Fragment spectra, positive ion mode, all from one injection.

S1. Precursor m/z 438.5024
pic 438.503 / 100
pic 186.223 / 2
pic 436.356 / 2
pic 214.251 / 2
Ion formula probably C30H64N+. A better scan would help confirm this. Observed at 11.3 min.

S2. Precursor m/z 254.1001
pic 172.097 / 100 C8H14NO3+
pic 254.100 / 30 precursor
pic 173.099 / 15
pic 194.076 / 5
Tentatively 2-[acetyl(2-acetyloxyethyl)amino]ethyl acetate, CC(=O)OCCN(CCOC(C)=O)C(C)=O or a related isomer (C10H17NO5, [M+Na]+). Class: Carboxylic acids and derivatives. Observed at 11.6 min.
Possible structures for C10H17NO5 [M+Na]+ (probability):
- 2-[acetyl(2-acetyloxyethyl)amino]ethyl acetate, CC(=O)OCCN(CCOC(C)=O)C(C)=O: 0.28
- other: 0.72

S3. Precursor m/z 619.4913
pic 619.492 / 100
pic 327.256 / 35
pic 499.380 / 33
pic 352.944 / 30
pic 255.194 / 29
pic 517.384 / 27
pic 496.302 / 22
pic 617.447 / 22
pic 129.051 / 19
Ion formula probably C36H68NaO6+. Observed at 11.8 min.

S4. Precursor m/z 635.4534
pic 635.453 / 100 precursor
pic 509.310 / 6 C26H46NaO8+
pic 363.252 / 5
pic 364.263 / 4
pic 633.432 / 4
pic 633.517 / 3
pic 295.188 / 3 C15H28NaO4+
Ion C35H64NaO8+, likely [M+Na]+ of C35H64O8; structure open. A better scan would help confirm this. Observed at 12.1 min.

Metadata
Organism: Cyanobacteria
Acquired on: maXis
Study: Cyanobacteria Plate 32 33 34
Tags: cyanobacterial extracts
Accession: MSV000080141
